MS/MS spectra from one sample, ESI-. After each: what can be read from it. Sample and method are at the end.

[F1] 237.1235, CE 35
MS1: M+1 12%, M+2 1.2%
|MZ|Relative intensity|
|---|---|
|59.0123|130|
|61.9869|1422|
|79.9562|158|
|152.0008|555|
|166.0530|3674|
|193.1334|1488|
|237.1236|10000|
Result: Tentative composition C12H17N2O3-. A better scan would help confirm this. tR 4.7 min.

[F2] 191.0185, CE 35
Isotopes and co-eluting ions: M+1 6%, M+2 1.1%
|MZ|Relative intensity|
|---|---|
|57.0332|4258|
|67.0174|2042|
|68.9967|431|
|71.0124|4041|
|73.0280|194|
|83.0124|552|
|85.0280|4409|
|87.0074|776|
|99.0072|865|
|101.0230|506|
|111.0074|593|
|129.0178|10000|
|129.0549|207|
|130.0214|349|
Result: Ion formula C6H7O7-; adduct and structure open. tR 4.8 min.

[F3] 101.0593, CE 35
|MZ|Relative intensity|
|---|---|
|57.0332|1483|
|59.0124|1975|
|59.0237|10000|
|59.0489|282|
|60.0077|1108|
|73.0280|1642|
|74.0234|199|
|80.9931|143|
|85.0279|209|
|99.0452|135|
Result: Not annotated. The spectrum may be mixed. tR 4.8 min.

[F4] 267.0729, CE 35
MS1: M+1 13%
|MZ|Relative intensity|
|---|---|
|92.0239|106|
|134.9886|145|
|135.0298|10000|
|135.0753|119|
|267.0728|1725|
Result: Tentatively Inosine, O=c1nc[nH]c2c1ncn2C1OC(CO)C(O)C1O or a related isomer (C10H12N4O5, [M-H]-). tR 4.8 min.
Peaks: 267.0728: precursor; 135.0298: C4H7O5-
Candidates for C10H12N4O5 [M-H]-, with the chance of each: Inosine, O=c1nc[nH]c2c1ncn2C1OC(CO)C(O)C1O 0.48; Allopurinol riboside, OCC1OC(n2ncc3c(O)ncnc32)C(O)C1O 0.06; 2-(hydroxymethyl)-5-(7H-purin-6-yloxy)oxolane-3,4-diol, OCC1OC(Oc2ncnc3nc[nH]c23)C(O)C1O 0.04; 2-(hydroxymethyl)-5-(2-hydroxypurin-9-yl)oxolane-3,4-diol, O=c1nc2c(c[nH]1)ncn2C1OC(CO)C(O)C1O 0.04; something else 0.38

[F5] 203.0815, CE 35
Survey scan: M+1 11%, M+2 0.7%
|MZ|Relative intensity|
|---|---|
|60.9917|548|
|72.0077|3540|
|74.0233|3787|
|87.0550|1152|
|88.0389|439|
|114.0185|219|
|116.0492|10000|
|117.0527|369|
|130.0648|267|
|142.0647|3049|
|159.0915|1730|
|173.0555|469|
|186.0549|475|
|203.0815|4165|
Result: Tentative composition C11H11N2O2-. This spectrum alone may not be enough to confirm it. tR 4.9 min.

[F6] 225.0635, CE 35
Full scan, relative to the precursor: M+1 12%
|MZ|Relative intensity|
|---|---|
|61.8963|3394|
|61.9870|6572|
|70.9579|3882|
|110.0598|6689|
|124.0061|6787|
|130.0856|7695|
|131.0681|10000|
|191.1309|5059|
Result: Ion formula C11H10N2NaO2-; adduct and structure open. This ion alone may not settle the call. Some main peaks are unassigned, so the spectrum may be mixed. tR 4.9 min.

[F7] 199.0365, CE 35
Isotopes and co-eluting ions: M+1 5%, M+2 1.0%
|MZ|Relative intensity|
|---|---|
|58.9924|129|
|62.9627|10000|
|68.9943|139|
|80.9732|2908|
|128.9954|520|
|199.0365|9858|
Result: Tentative composition C5H12O6P-. tR 5.0 min.

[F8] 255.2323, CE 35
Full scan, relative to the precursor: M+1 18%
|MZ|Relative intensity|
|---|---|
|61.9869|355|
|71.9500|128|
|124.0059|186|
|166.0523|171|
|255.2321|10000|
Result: Tentative composition C16H31O2-. tR 5.0 min.

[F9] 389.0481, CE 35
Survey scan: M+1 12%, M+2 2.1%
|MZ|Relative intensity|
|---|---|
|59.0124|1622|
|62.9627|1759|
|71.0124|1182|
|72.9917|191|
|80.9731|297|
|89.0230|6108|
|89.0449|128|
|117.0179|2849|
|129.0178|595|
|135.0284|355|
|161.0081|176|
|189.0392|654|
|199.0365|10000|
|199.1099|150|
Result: Not annotated. tR 5.1 min.

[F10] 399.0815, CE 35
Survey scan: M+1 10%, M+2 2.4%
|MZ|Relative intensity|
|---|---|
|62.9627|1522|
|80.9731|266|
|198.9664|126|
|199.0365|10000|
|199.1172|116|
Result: The ion at 199.0365 would be the monomer if this is a proton-bound dimer. tR 5.1 min.

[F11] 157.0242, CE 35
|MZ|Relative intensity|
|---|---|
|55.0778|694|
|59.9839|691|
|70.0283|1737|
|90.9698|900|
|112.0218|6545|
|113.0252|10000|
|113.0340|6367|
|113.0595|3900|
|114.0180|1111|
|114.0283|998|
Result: Mass differences fit CO2 to 113.0340. The spectrum may be mixed. tR 5.2 min.

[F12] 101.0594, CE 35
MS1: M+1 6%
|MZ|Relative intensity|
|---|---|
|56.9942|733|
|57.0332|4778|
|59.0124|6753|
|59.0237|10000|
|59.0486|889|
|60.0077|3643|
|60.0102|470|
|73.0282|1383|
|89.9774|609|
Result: Mass differences fit C2H4 to 73.0282, C3H6 to 59.0124. tR 5.2 min.

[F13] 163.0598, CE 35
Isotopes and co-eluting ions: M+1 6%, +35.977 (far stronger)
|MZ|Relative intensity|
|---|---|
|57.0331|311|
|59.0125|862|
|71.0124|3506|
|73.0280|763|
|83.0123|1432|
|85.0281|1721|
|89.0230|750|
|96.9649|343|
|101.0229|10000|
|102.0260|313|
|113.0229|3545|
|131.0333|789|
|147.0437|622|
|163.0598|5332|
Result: Ion formula C6H11O5-; adduct and structure open. Some main peaks are unassigned, so the spectrum may be mixed. tR 5.3 min.

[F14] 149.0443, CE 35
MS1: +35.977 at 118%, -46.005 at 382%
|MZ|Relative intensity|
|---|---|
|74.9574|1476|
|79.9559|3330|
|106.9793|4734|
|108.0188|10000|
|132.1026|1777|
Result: Tentative composition C5H9O5-. A better scan would help confirm this. Some main peaks are unassigned, so the spectrum may be mixed. tR 5.3 min.

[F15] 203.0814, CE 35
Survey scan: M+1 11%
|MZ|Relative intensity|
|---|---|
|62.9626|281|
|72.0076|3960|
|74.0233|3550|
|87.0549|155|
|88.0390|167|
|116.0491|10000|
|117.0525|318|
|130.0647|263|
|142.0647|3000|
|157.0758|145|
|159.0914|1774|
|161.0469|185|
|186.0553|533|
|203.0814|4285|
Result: Tentative composition C11H11N2O2-. This spectrum alone may not be enough to confirm it. tR 5.3 min.

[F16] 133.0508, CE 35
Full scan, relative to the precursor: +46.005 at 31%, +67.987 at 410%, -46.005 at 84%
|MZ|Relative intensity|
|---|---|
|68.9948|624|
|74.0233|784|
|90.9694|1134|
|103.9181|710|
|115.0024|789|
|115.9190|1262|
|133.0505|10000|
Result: Ion formula C5H9O4-; adduct and structure open. A better scan would help confirm this. tR 5.3 min.

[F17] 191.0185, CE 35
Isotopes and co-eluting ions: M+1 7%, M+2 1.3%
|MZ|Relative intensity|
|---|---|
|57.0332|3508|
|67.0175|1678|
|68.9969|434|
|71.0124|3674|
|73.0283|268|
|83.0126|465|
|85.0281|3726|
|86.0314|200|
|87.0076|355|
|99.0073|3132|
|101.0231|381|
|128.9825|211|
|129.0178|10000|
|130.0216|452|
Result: Ion formula C6H7O7-; adduct and structure open. tR 5.4 min.

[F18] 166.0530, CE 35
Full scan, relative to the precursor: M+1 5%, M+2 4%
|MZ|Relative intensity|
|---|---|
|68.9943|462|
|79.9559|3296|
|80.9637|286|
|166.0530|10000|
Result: Reads as inorganic or metal-containing ion. A better scan would help confirm this. tR 5.4 min.

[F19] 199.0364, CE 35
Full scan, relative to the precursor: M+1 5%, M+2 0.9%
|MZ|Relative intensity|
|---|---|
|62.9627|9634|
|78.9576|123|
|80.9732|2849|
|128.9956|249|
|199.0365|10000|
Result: Tentative composition C5H12O6P-. tR 5.4 min.

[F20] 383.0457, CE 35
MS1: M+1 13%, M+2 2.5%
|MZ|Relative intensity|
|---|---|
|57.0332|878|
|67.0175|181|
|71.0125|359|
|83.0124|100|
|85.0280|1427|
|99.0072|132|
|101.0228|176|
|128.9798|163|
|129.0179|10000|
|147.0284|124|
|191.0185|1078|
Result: Ion formula C12H15O14-; adduct and structure open. This ion alone may not settle the call. tR 5.4 min.

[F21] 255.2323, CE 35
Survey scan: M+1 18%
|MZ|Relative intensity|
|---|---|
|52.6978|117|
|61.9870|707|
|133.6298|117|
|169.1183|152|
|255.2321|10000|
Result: Ion formula C16H31O2-; adduct and structure open. A better scan would help confirm this. tR 5.5 min.

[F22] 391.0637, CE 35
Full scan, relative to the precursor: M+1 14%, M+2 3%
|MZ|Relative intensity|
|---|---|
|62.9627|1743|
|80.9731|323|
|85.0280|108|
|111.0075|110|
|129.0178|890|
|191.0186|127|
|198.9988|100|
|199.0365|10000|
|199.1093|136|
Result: Candidate ion formulas, none certain: C12H16N4O9P- (75% of fragment height). tR 5.5 min.

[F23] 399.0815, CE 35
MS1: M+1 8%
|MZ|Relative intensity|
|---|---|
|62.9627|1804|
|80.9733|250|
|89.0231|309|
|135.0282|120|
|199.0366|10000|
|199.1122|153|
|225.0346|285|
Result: The ion at 199.0366 would be the monomer if this is a proton-bound dimer. tR 5.5 min.

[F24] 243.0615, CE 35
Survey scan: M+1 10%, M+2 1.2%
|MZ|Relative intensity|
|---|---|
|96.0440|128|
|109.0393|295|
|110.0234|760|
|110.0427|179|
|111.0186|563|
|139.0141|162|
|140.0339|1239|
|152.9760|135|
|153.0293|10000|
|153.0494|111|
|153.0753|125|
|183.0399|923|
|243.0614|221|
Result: Pseudouridine, O=c1[nH]cc(C2OC(CO)C(O)C2O)c(=O)[nH]1; C9H12N2O6, [M-H]-. No standard was run. tR 5.6 min.

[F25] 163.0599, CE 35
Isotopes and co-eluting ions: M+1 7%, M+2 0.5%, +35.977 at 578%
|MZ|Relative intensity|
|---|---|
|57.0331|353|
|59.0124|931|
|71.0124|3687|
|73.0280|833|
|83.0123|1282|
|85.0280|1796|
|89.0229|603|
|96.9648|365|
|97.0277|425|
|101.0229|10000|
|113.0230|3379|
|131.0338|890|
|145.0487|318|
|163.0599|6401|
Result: Ion formula C6H11O5-; adduct and structure open. tR 5.7 min.

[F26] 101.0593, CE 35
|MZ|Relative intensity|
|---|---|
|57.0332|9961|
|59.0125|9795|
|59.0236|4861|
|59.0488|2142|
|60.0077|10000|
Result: Mass differences fit C3H6 to 59.0125. The spectrum may be mixed. tR 5.7 min.

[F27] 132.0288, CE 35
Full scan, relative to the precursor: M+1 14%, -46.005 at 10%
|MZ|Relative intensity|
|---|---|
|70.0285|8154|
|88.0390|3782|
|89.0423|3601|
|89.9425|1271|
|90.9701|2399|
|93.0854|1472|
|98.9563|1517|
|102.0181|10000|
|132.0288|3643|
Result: Mass differences fit CH2O to 102.0181, CO2 to 88.0390. tR 5.7 min.

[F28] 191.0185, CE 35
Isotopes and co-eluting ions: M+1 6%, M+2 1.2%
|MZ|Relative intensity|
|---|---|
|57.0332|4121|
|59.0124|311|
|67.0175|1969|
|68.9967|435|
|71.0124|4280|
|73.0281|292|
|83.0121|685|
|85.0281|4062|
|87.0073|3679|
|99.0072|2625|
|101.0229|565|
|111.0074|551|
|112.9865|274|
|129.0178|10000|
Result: Ion formula C6H7O7-; adduct and structure open. tR 5.8 min.

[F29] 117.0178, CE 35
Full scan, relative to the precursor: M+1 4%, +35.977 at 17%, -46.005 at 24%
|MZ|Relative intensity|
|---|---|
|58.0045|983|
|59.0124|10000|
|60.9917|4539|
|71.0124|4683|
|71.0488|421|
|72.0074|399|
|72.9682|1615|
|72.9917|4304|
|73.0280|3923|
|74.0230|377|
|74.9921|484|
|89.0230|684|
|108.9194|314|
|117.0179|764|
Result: Mass differences fit CO2 to 73.0280, CH2O2 to 71.0124. tR 5.8 min.

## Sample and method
Sample origin: Mus musculus
Mass spectrometer: Thermo Q Exactive Orbitrap
Preparation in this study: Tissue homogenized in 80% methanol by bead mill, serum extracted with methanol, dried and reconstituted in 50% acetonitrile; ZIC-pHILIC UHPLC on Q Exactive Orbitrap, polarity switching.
Sample metadata: health: normal pregnancy (euglycemic); genotype: wild type dam; treatment: 13C-glucose infusion of dam for 3 hours; material: fetal brain; time: embryonic day 15
Data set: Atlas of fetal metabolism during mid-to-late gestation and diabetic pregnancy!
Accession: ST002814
